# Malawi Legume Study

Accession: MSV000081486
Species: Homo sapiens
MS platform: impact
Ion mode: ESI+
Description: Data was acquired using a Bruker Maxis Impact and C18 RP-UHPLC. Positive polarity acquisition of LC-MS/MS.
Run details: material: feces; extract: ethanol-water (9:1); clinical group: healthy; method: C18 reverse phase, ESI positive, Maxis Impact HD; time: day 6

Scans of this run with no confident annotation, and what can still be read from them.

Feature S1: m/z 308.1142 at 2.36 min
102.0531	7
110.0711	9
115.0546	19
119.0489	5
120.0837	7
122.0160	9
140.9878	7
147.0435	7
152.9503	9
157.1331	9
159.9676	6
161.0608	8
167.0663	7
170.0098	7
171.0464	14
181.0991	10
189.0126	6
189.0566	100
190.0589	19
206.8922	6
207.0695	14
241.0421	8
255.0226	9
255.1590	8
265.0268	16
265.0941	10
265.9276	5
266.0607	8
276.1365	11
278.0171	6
C15H18NO6+; most likely C15H17NO6 as [M+H]+. No structure assigned. This scan alone may not settle the call.

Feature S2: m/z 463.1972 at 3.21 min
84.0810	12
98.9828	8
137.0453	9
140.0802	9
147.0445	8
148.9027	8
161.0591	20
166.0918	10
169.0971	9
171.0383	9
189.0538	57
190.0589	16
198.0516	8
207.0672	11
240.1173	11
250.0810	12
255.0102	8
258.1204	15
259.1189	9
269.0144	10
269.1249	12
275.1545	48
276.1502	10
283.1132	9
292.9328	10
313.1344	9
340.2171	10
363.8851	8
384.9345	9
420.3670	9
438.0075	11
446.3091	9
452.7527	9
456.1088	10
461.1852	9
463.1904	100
Fragments with one fitting formula: 169.0971 C8H13N2O2+, 137.0453 C5H5N4O+, 84.0810 C5H10N+. Commonly read as 84.0810 (lysine or pipecolate immonium), though other structures fit. No formula scored well. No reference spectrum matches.

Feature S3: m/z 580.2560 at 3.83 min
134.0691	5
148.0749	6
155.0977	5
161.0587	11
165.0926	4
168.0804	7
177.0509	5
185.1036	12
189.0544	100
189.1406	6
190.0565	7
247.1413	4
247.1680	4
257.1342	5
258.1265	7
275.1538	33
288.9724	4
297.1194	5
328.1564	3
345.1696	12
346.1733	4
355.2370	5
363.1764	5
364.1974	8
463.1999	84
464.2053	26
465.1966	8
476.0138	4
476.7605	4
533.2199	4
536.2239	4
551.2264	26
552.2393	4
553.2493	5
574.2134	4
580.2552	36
Tentative composition C33H34N5O5+.

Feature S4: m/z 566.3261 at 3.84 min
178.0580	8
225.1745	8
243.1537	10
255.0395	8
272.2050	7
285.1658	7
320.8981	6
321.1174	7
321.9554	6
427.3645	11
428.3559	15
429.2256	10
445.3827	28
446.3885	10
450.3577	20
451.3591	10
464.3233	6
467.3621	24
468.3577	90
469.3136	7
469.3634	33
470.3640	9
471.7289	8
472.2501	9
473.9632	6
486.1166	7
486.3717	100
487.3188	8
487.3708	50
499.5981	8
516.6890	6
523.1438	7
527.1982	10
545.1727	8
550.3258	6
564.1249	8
Assigned ions: 468.3577 C29H46N3O2+, 450.3577 C27H48NO4+. Tentative composition C29H48N3O6S+.

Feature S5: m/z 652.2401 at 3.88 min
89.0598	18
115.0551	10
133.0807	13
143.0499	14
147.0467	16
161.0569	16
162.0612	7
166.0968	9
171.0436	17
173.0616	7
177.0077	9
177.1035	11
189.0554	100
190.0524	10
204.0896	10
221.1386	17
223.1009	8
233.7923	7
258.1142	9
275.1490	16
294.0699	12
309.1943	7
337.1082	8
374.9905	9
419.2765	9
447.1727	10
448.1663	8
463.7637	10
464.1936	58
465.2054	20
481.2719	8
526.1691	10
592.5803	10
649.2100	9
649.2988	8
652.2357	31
Fragments with one fitting formula: 166.0968 C8H12N3O+, 89.0598 C4H9O2+. Commonly read as 89.0598 (polyethylene glycol unit), though other structures fit. No formula scored well. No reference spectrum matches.

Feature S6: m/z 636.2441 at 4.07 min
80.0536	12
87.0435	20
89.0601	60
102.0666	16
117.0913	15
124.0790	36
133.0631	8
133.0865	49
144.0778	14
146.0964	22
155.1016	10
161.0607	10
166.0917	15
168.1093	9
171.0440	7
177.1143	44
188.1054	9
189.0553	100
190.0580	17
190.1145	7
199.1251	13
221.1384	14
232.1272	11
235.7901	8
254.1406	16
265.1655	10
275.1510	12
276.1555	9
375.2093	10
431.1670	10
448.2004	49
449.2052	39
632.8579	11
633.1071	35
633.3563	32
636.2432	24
Fragments with one fitting formula: 146.0964 C10H12N+, 87.0435 C4H7O2+. No formula scored well. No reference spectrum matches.

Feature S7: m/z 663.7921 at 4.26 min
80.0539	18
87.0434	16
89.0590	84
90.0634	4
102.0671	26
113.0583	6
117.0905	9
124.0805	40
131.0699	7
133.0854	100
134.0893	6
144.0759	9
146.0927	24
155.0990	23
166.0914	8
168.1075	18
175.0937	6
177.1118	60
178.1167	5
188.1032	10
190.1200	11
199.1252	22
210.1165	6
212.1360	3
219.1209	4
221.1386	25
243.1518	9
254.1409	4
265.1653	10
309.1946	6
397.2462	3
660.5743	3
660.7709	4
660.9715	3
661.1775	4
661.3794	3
Fragments with one fitting formula: 144.0759 C5H10N3O2+, 133.0854 C6H13O3+, 131.0699 C6H11O3+, 117.0905 C6H13O2+, 89.0590 C4H9O2+, 87.0434 C4H7O2+. Commonly read as 133.0854 (polyethylene glycol unit), 89.0590 (polyethylene glycol unit), though other structures fit. No formula scored well. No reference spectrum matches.

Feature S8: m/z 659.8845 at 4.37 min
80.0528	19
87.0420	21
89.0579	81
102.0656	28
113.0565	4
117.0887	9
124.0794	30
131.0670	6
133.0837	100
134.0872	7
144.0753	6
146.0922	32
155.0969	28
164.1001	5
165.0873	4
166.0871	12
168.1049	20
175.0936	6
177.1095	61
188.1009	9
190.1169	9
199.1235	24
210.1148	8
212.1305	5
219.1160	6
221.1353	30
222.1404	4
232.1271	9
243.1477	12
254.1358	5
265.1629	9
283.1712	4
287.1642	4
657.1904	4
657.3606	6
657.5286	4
Fragments with one fitting formula: 146.0922 C5H12N3O2+, 102.0656 C3H8N3O+. No formula scored well. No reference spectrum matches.
